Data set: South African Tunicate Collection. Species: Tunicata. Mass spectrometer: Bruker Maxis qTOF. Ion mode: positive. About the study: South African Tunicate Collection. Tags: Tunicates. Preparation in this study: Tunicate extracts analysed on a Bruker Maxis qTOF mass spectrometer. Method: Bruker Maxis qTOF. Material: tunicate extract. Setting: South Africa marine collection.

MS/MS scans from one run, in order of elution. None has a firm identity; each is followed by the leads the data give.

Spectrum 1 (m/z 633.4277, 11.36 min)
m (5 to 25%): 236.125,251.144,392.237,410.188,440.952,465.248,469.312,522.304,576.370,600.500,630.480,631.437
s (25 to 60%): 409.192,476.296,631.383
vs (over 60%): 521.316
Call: Tentative composition C35H62NaO8+. This scan alone may not settle the call.

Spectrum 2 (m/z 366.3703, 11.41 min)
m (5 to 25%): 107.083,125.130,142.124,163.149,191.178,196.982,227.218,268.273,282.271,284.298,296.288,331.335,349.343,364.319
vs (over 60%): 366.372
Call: Tentative composition C24H48NO+. This scan alone may not settle the call.

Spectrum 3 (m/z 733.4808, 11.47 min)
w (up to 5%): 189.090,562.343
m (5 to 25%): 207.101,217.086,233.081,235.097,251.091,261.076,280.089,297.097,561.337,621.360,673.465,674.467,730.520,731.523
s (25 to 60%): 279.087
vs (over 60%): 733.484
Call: Tentative formulas, best first: C42H70O8P+ (90% of fragment height). Losses from the precursor: C2H4O2 to 673.465.

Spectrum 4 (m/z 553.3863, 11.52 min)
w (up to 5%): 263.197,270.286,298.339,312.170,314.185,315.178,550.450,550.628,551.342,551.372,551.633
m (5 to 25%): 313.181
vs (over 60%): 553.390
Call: Tentative composition C30H58NaO5S+. (p = 0.71).
Possible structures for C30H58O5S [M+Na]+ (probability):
- Didodecyl 3,3'-sulphinylbispropionate, CCCCCCCCCCCCOC(=O)CC[S+]([O-])CCC(=O)OCCCCCCCCCCCC, p=37%
- other, p=63%
Peak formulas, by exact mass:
- 553.390: C30H58NaO5S+ precursor
- 313.181: C15H30NaO3S+
- 263.197: C15H28NaO2+

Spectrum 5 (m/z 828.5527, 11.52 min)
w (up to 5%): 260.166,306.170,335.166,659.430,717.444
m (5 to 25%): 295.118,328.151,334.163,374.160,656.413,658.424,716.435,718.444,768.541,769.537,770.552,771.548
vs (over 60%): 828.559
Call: Tentative composition C46H80NNaO8P+. This ion alone may not settle the call. (p = 0.69).
Peak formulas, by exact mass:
- 828.559: C46H80NNaO8P+ precursor
- 717.444: C39H67NaO8P+ (loss of C7H13N)
- 260.166: C16H22NO2+

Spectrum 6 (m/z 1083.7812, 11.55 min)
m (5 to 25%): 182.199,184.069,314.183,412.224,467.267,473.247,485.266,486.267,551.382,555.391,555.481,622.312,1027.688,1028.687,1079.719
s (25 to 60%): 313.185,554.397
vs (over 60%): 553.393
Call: Tentative composition C60H116NaO10S2+. This ion alone may not settle the call. Much of the strong signal is not assigned to this ion.

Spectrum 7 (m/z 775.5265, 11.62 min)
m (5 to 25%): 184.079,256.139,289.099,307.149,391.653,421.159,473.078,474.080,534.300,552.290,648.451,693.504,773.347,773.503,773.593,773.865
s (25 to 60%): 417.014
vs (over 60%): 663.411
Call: Tentative composition C43H77NaO8P+. This ion alone may not settle the call.

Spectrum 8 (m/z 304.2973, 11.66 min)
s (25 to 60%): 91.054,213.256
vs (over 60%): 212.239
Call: [M]+ of C21H38N; a weak lead is Benzododecinium, CCCCCCCCCCCC[N+](C)(C)Cc1ccccc1 or something close to it. (p = 0.60).
Possible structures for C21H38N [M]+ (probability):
- Benzododecinium, CCCCCCCCCCCC[N+](C)(C)Cc1ccccc1, p=60%
- other, p=40%
Peak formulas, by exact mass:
- 212.239: C14H30N+ (loss of C7H8)
- 91.054: C7H7+

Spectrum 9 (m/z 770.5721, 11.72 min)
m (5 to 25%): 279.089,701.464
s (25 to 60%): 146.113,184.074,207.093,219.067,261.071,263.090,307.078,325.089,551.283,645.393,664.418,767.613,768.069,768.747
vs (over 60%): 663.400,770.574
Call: Tentative composition C43H81NO8P+. This scan alone may not settle the call.

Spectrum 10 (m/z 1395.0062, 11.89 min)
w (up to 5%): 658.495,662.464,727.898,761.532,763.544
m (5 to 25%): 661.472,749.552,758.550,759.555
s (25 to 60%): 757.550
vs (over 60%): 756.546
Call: Tentative composition C75H146NO17P2+. Much of the strong signal is not assigned to this ion.

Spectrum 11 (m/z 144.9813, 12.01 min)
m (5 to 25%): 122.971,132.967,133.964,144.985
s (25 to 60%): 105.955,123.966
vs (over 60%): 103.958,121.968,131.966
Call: Likely inorganic or metal-containing ion. (p = 0.80)

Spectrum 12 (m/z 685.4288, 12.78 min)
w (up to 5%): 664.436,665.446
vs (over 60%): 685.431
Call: Tentative composition C42H63NaO4P+. This ion alone may not settle the call.

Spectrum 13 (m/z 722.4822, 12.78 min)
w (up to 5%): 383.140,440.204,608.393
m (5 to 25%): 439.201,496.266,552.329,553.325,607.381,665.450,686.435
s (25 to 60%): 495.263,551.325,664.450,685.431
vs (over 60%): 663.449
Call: Tentative formulas, best first: C40H68NO10+ (82% of fragment height).

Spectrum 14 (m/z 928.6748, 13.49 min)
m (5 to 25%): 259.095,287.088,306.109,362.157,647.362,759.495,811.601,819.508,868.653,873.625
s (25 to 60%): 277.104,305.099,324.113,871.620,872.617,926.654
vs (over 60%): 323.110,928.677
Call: Losses from the precursor: C4H8 to 872.617, C2H4O2 to 868.653.

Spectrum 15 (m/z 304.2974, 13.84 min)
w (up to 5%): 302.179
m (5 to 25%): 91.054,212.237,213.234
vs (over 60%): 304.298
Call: Tentative composition C21H38N+. This scan alone may not settle the call. (p = 0.69).
Peak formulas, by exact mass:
- 304.298: C21H38N+ precursor
- 212.237: C14H30N+ (loss of C7H8)
- 91.054: C7H7+
